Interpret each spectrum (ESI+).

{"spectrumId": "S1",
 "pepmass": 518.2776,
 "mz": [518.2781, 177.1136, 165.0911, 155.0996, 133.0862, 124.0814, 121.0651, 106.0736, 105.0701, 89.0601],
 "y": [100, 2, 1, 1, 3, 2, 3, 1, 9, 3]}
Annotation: Fragments with one fitting formula: 133.0862 C6H13O3+, 121.0651 C8H9O+, 105.0701 C8H9+, 89.0601 C4H9O2+. Commonly read as 133.0862 (polyethylene glycol unit), 89.0601 (polyethylene glycol unit), though other structures fit. RT = 876 s

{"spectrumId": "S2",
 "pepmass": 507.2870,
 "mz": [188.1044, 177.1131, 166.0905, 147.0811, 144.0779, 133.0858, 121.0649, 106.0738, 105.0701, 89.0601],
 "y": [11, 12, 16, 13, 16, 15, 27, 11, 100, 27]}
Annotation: Fragments with one fitting formula: 105.0701 C8H9+, 89.0601 C4H9O2+. Commonly read as 89.0601 (polyethylene glycol unit), though other structures fit. RT = 877 s

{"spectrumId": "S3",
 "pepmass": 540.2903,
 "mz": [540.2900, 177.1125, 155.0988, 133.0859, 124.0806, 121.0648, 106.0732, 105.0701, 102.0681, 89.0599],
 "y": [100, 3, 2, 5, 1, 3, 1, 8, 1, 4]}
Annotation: Fragments with one fitting formula: 105.0701 C8H9+, 89.0599 C4H9O2+. Commonly read as 89.0599 (polyethylene glycol unit), though other structures fit. RT = 878 s

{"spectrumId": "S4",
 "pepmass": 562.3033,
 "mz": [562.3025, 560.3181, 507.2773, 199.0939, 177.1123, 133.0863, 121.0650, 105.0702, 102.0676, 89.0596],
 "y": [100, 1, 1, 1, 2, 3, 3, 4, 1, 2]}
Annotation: Fragments with one fitting formula: 133.0863 C6H13O3+, 105.0702 C8H9+, 89.0596 C4H9O2+. Commonly read as 133.0863 (polyethylene glycol unit), 89.0596 (polyethylene glycol unit), though other structures fit. RT = 878 s

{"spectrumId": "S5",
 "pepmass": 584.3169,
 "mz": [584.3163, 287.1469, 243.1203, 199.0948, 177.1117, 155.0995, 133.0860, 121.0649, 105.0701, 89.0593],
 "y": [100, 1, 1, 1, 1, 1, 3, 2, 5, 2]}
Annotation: Fragments with one fitting formula: 105.0701 C8H9+, 89.0593 C4H9O2+. Commonly read as 89.0593 (polyethylene glycol unit), though other structures fit. RT = 880 s

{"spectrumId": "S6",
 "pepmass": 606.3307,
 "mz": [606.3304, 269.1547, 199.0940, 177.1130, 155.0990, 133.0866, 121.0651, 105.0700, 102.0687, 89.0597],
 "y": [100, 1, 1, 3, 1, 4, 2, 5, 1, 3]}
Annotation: Fragments with one fitting formula: 133.0866 C6H13O3+, 121.0651 C8H9O+, 105.0700 C8H9+, 89.0597 C4H9O2+. Commonly read as 133.0866 (polyethylene glycol unit), 89.0597 (polyethylene glycol unit), though other structures fit. RT = 881 s

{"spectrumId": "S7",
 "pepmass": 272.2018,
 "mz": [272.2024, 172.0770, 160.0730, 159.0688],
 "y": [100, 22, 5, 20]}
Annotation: Ion C18H26NO+, likely [M+H]+ of C18H25NO; structure open. RT = 889 s.
Candidates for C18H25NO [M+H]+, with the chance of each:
- 0.16 2-Nonylquinolin-4(1h)-One, CCCCCCCCCc1cc(=O)c2ccccc2[nH]1
- 0.84 not listed
Fragment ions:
- m/z 159.0688 C10H9NO+•
- m/z 172.0770 C11H10NO+ (C7H16 lost)
- m/z 272.2024 C18H26NO+ precursor

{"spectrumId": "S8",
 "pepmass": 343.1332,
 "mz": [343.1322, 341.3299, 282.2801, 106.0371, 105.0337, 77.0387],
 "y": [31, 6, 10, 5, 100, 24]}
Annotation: Candidate ion formulas, none certain: C23H19O3+ (65% of fragment height); C15H23N2O5S+ (75% of fragment height). Fragments with one fitting formula: 77.0387 C6H5+. RT = 904 s

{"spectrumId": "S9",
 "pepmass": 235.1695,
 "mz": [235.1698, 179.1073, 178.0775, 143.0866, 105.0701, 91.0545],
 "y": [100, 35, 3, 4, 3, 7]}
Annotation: Tentatively heptyl 2-methylbenzoate, CCCCCCCOC(=O)c1ccccc1C (C15H22O2, [M+H]+). Class: Benzene and substituted derivatives. RT = 921 s.
Candidates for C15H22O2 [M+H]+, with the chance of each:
- 0.65 heptyl 2-methylbenzoate, CCCCCCCOC(=O)c1ccccc1C
- 0.35 not listed
Fragment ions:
- m/z 91.0545 C7H7+ (C8H16O2 lost)
- m/z 105.0701 C8H9+ (C7H14O2 lost)
- m/z 179.1073 C11H15O2+ (C4H8 lost)
- m/z 235.1698 C15H23O2+ precursor

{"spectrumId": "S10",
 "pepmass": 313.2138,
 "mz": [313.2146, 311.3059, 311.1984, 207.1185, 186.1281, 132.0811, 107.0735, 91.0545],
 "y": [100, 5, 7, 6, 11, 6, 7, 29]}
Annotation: Candidate ion formulas, none certain: C16H29N2O4+ (78% of fragment height). Fragments with one fitting formula: 91.0545 C7H7+. Commonly read as 91.0545 (benzyl or tropylium), though other structures fit. RT = 931 s

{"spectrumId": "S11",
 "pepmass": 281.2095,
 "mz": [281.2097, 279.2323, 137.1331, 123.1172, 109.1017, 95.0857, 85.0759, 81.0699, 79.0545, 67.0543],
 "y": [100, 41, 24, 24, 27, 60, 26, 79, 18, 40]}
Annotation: Fragments with one fitting formula: 123.1172 C9H15+, 95.0857 C7H11+, 81.0699 C6H9+, 79.0545 C6H7+, 67.0543 C5H7+. RT = 932 s

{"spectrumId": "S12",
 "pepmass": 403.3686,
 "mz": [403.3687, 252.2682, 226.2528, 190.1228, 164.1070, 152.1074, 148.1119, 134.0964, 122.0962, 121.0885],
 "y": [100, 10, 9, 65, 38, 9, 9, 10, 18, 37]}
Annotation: Candidate ion formulas, none certain: C26H47N2O+ (76% of fragment height). The first would be C26H46N2O as [M+H]+. Assuming C26H47N2O+: fragments: 226.2528 C15H32N+, 190.1228 C12H16NO+, 164.1070 C10H14NO+, 152.1074 C9H14NO+, 148.1119 C10H14N+, 134.0964 C9H12N+, 122.0962 C8H12N+. RT = 945 s

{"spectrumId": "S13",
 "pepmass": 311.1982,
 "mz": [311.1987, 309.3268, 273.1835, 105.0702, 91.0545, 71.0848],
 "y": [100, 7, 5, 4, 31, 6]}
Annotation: Fragments with one fitting formula: 105.0702 C8H9+, 91.0545 C7H7+. Commonly read as 91.0545 (benzyl or tropylium), though other structures fit. RT = 948 s

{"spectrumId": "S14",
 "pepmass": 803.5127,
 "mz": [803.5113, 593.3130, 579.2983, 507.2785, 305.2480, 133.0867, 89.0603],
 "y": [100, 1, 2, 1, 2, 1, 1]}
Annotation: Best ion formula, uncertain: C50H67N4O5+. RT = 960 s.
Fragment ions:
- m/z 305.2480 C20H33O2+
- m/z 507.2785 C32H35N4O2+
- m/z 579.2983 C35H39N4O4+
- m/z 593.3130 C36H41N4O4+
- m/z 803.5113 C50H67N4O5+ precursor

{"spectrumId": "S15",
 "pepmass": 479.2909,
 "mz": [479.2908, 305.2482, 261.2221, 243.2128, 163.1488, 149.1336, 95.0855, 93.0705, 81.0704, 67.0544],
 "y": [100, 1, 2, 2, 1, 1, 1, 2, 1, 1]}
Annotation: Best ion formula, uncertain: C29H39N2O4+. RT = 962 s.
Candidates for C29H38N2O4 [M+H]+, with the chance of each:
- 0.29 Ikarugamycin, CCC1C(C)CC2C1C=CC1C3CC=CC(=O)NCCCC4NC(=O)C(=C(O)C=CC3CC12)C4=O
- 0.09 Isoikarugamycin, CCC1C(C)CC2C1C=CC1C3C=CCC(=O)NCCCC4NC(=O)C(=C(O)C=CC3CC12)C4=O
- 0.62 not listed
Fragment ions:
- m/z 67.0544 C5H7+
- m/z 81.0704 C6H9+
- m/z 93.0705 C7H9+
- m/z 95.0855 C7H11+
- m/z 149.1336 C11H17+
- m/z 163.1488 C12H19+
- m/z 243.2128 C18H27+
- m/z 261.2221 C18H29O+
- m/z 305.2482 C20H33O2+ (C9H6N2O2 lost)
- m/z 479.2908 C29H39N2O4+ precursor

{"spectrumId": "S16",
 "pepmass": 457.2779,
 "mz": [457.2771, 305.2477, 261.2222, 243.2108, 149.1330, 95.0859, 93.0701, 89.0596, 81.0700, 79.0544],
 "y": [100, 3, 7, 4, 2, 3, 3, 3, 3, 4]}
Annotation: Fragments with one fitting formula: 149.1330 C11H17+, 95.0859 C7H11+, 93.0701 C7H9+, 89.0596 C4H9O2+, 81.0700 C6H9+, 79.0544 C6H7+. Commonly read as 89.0596 (polyethylene glycol unit), though other structures fit. RT = 963 s

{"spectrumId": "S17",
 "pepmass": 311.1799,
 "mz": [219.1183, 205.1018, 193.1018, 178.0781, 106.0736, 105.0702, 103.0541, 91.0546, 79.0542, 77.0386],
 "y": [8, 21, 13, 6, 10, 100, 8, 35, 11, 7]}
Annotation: Candidate ion formulas, none certain: C24H23+ (89% of fragment height). Assuming C24H23+: fragment formulas: 219.1183 C17H15+, 205.1018 C16H13+, 193.1018 C15H13+, 105.0702 C8H9+, 103.0541 C8H7+, 91.0546 C7H7+, 79.0542 C6H7+, 77.0386 C6H5+. RT = 984 s

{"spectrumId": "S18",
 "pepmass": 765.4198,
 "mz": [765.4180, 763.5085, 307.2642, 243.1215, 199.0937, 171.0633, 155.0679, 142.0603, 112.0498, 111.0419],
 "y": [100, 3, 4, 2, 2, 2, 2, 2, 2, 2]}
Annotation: Best ion formula, uncertain: C42H62NaO11+. RT = 988 s.
Candidates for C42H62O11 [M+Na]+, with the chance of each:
- 0.13 CC(C)(c1ccccc1)c1cc(C(C)(C)c2ccccc2)c(OCCOCCOCCOCCOCCO)cc1OCCOCCOCCOCCO
- 0.87 not listed
Fragment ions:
- m/z 111.0419 C4H8NaO2+
- m/z 155.0679 C6H12NaO3+
- m/z 171.0633 C6H12NaO4+
- m/z 243.1215 C10H20NaO5+
- m/z 307.2642 C20H35O2+
- m/z 765.4180 C42H62NaO11+ precursor

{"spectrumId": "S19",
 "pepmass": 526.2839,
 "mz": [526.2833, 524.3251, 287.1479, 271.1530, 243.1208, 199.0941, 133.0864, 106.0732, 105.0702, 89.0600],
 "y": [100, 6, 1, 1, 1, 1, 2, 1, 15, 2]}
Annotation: Fragments with one fitting formula: 133.0864 C6H13O3+, 105.0702 C8H9+, 89.0600 C4H9O2+. RT = 989 s

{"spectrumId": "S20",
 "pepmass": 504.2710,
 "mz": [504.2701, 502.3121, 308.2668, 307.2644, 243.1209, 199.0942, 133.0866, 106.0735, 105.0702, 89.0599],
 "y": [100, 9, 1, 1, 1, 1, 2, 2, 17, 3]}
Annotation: Fragments with one fitting formula: 133.0866 C6H13O3+, 105.0702 C8H9+, 89.0599 C4H9O2+. Commonly read as 89.0599 (polyethylene glycol unit), though other structures fit. RT = 989 s

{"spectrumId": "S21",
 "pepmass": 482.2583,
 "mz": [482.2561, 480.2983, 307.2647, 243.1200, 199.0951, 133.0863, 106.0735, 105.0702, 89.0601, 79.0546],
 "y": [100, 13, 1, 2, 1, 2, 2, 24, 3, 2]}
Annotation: Fragments with one fitting formula: 133.0863 C6H13O3+, 105.0702 C8H9+, 89.0601 C4H9O2+, 79.0546 C6H7+. RT = 990 s

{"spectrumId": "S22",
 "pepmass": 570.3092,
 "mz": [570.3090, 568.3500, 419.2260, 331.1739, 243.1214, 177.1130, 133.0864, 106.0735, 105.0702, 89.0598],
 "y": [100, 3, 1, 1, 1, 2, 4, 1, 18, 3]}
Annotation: Fragments with one fitting formula: 133.0864 C6H13O3+, 105.0702 C8H9+, 89.0598 C4H9O2+. Commonly read as 133.0864 (polyethylene glycol unit), 89.0598 (polyethylene glycol unit), though other structures fit. RT = 990 s

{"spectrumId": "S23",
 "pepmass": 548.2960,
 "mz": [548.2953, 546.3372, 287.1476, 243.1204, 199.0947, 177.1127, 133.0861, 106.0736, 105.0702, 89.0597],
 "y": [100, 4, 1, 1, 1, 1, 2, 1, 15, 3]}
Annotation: Fragments with one fitting formula: 105.0702 C8H9+, 89.0597 C4H9O2+. Commonly read as 89.0597 (polyethylene glycol unit), though other structures fit. RT = 990 s

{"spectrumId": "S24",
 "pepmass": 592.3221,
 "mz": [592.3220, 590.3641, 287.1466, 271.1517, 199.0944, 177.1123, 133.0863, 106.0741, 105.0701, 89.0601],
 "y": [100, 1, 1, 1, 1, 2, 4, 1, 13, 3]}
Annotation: Fragments with one fitting formula: 133.0863 C6H13O3+, 105.0701 C8H9+, 89.0601 C4H9O2+. Commonly read as 133.0863 (polyethylene glycol unit), 89.0601 (polyethylene glycol unit), though other structures fit. RT = 991 s

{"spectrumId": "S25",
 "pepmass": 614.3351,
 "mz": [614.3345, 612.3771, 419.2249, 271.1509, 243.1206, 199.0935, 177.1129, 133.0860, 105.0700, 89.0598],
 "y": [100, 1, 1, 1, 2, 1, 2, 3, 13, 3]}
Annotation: Fragments with one fitting formula: 105.0700 C8H9+, 89.0598 C4H9O2+. Commonly read as 89.0598 (polyethylene glycol unit), though other structures fit. RT = 991 s

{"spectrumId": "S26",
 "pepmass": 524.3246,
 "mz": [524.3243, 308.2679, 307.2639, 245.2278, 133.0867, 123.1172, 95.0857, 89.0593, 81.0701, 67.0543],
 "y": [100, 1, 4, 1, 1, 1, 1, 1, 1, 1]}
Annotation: Fragments with one fitting formula: 133.0867 C6H13O3+, 123.1172 C9H15+, 95.0857 C7H11+, 89.0593 C4H9O2+, 81.0701 C6H9+, 67.0543 C5H7+. Commonly read as 133.0867 (polyethylene glycol unit), 89.0593 (polyethylene glycol unit), though other structures fit. RT = 1001 s

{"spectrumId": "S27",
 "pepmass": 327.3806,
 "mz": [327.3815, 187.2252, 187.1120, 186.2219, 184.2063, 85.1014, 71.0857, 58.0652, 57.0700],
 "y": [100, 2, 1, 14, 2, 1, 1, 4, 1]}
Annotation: Fragments with one fitting formula: 71.0857 C5H11+, 58.0652 C3H8N+. RT = 1007 s

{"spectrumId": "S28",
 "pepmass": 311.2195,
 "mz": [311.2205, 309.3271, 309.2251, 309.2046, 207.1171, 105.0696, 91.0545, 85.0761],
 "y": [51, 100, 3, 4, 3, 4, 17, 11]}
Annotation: Fragments with one fitting formula: 91.0545 C7H7+, 85.0761 C4H9N2+. Commonly read as 91.0545 (benzyl or tropylium), though other structures fit. RT = 1016 s

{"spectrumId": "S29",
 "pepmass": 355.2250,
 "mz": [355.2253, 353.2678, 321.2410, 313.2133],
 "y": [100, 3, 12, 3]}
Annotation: Best ion formula, uncertain: C21H32NaO3+. RT = 1020 s

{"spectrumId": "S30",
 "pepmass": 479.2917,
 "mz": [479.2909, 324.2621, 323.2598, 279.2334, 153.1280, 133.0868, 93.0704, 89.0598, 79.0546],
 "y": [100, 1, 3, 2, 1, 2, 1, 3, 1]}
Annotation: Fragments with one fitting formula: 153.1280 C10H17O+, 133.0868 C6H13O3+, 93.0704 C7H9+, 89.0598 C4H9O2+, 79.0546 C6H7+. Commonly read as 133.0868 (polyethylene glycol unit), 89.0598 (polyethylene glycol unit), though other structures fit. RT = 1022 s

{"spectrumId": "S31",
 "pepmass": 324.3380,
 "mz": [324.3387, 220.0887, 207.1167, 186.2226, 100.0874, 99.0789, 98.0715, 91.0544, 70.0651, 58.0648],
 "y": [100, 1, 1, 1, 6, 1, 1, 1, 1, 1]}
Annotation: Candidate ion formulas, none certain: C20H42N3+ (80% of fragment height). The first would be C20H41N3 as [M+H]+. Assuming C20H42N3+: fragment formulas: 186.2226 C12H28N+, 100.0874 C4H10N3+, 98.0715 C4H8N3+, 91.0544 C7H7+, 70.0651 C4H8N+, 58.0648 C3H8N+. RT = 1024 s

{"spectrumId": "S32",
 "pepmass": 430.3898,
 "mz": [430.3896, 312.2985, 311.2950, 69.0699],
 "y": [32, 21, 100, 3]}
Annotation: Tentatively bis(2-hydroxyethyl)-methyl-(2-octadecanoyloxyethyl)azanium, CCCCCCCCCCCCCCCCCC(=O)OCC[N+](C)(CCO)CCO or a related isomer (C25H52NO4, [M]+). RT = 1042 s.
Candidates, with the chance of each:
- 0.62 bis(2-hydroxyethyl)-methyl-(2-octadecanoyloxyethyl)azanium, CCCCCCCCCCCCCCCCCC(=O)OCC[N+](C)(CCO)CCO as [M]+
- 0.04 2-(2-prop-2-enoxyethoxy)ethyl octadecanoate, C=CCOCCOCCOC(=O)CCCCCCCCCCCCCCCCC as [M+NH4]+
- 0.03 2-[2-[2-(methylamino)ethoxy]ethoxy]ethyl octadecanoate, CCCCCCCCCCCCCCCCCC(=O)OCCOCCOCCNC as [M+H]+
- 0.31 not listed
Fragment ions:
- m/z 311.2950 C20H39O2+ (C5H13NO2 lost)
- m/z 430.3896 C25H52NO4+ precursor

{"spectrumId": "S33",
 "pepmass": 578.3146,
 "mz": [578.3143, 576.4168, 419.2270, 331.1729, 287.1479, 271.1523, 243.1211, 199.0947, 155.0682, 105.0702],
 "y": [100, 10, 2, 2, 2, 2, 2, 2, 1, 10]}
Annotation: Fragments with one fitting formula: 105.0702 C8H9+. RT = 1068 s

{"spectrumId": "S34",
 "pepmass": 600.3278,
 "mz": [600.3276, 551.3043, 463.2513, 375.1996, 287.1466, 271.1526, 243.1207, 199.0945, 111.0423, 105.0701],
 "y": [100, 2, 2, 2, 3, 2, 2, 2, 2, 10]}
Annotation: Fragments with one fitting formula: 105.0701 C8H9+. RT = 1068 s

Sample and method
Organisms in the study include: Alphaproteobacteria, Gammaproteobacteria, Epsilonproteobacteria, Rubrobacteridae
Acquired on: maXis
Preparation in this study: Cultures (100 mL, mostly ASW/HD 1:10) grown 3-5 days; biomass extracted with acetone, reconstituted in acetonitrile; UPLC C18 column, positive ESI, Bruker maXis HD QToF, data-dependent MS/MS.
This injection: material: bacterial cells; extract: acetone extract of biomass; method: C18 reversed phase, positive ESI, maXis QToF
Title: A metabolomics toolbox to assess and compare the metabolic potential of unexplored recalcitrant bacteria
